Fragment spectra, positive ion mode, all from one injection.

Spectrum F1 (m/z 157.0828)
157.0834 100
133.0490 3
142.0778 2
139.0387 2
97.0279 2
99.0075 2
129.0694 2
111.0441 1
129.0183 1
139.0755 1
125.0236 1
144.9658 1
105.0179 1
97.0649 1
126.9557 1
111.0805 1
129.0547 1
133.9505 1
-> Low-mass fragments fit 111.0441 C6H7O2+, 97.0279 C5H5O2+. Eluted at 1.6 min.

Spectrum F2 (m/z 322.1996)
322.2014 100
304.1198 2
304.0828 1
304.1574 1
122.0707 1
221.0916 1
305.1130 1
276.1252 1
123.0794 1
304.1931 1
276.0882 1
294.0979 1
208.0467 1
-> Ion formula probably C18H28NO4+. This spectrum alone may not be enough to confirm it. Eluted at 1.7 min.

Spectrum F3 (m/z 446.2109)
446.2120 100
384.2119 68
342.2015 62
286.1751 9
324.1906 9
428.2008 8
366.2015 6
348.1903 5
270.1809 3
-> Precursor loses H2O to 428.2008. Ranked ion formulas (unconfirmed): C19H32N3O9+ 0.85. If right, neutral C19H31N3O9, [M+H]+. Under C19H32N3O9+: peaks explained: 428.2008 C19H30N3O8+, 384.2119 C18H30N3O6+, 366.2015 C18H28N3O5+, 348.1903 C18H26N3O4+, 342.2015 C16H28N3O5+, 324.1906 C16H26N3O4+, 286.1751 C13H24N3O4+, 270.1809 C13H24N3O3+. Eluted at 1.7 min.

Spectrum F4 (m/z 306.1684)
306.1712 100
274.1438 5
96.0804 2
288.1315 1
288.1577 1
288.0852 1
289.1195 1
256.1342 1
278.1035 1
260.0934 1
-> Precursor loses H2O to 288.1577, CH4O to 274.1438. Low-mass fragments fit 96.0804 C6H10N+. Eluted at 1.7 min.

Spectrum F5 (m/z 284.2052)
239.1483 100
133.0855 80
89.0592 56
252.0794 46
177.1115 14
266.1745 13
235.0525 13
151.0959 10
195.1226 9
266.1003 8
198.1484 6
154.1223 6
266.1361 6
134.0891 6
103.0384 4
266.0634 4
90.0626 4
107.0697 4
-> Ion C12H30NO6+, likely [M+NH4]+ of C12H26O6; structure open. Eluted at 1.8 min.
Peak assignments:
- 239.1483 C10H23O6+ (loss of C2H7N)
- 198.1484 C11H20NO2+ (loss of CH10O4)
- 195.1226 C8H19O5+ (loss of C4H11NO)
- 154.1223 C9H16NO+
- 151.0959 C6H15O4+
- 133.0855 C6H13O3+
- 107.0697 C4H11O3+
- 103.0384 C4H7O3+
- 89.0592 C4H9O2+

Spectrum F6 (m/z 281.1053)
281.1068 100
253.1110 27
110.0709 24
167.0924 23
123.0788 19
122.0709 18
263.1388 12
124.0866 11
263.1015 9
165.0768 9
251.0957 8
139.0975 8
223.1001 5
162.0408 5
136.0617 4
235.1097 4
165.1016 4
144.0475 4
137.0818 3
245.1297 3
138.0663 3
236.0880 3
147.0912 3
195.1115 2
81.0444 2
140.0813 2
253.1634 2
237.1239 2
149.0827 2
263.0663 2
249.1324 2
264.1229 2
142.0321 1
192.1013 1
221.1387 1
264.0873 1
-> Ion formula probably C12H17N4O2S+. This spectrum alone may not be enough to confirm it. Eluted at 1.9 min.
Candidates, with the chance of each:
- Cc1ncc(Cn2c(C)c(CCO)sc2=O)c(N)n1 as [M+H]+: 0.24
- Cc1ncc(C[n+]2csc(CCOO)c2C)c(N)n1 as [M]+: 0.03
- other: 0.73
Peak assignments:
- 281.1068 precursor
- 253.1110 C11H17N4OS+ (loss of CO)
- 251.0957 C11H15N4OS+ (loss of CH2O)
- 223.1001 C10H15N4S+ (loss of C2H2O2)
- 195.1115 C10H15N2O2+ (loss of C2H2N2S)
- 192.1013 C11H14NO2+ (loss of CH3N3S)
- 167.0924 C7H11N4O+
- 165.1016 C9H13N2O+
- 165.0768 C7H9N4O+
- 162.0408 C8H6N2O2+•
- 147.0912 C9H11N2+
- 144.0475 C6H10NOS+
- 142.0321 C6H8NOS+
- 140.0813 C6H10N3O+
- 139.0975 C6H11N4+
- 138.0663 C6H8N3O+
- 137.0818 C6H9N4+
- 136.0617 C7H8N2O+•
- 124.0866 C6H10N3+
- 123.0788 C6H9N3+•
- 122.0709 C6H8N3+
- 110.0709 C5H8N3+
- 81.0444 C4H5N2+

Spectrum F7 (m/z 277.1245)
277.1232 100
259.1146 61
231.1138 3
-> Precursor loses H2O to 259.1146. Ranked ion formulas (unconfirmed): C16H21O2S+ 0.65. If right, neutral C16H20O2S, [M+H]+. Eluted at 1.9 min.

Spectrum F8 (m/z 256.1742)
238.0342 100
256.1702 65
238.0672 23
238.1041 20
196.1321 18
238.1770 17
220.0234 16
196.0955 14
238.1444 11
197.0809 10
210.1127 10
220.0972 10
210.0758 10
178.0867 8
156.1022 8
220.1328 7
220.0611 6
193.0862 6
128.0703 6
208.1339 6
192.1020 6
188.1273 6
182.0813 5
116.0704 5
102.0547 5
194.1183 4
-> Ion formula probably C10H26NO6+. This ion alone may not settle the call. Eluted at 2.0 min.

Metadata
Source given for the study: environmental samples
Acquired on: LTQ Orbitrap Elite
Preparation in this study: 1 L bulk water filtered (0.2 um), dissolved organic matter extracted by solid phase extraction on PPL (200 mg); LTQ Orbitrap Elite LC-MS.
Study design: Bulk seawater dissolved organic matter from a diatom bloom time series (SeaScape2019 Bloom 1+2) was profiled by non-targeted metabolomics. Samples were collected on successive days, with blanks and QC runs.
Material: bulk seawater dissolved organic matter
Extract: solid phase extraction, PPL 200 mg
Data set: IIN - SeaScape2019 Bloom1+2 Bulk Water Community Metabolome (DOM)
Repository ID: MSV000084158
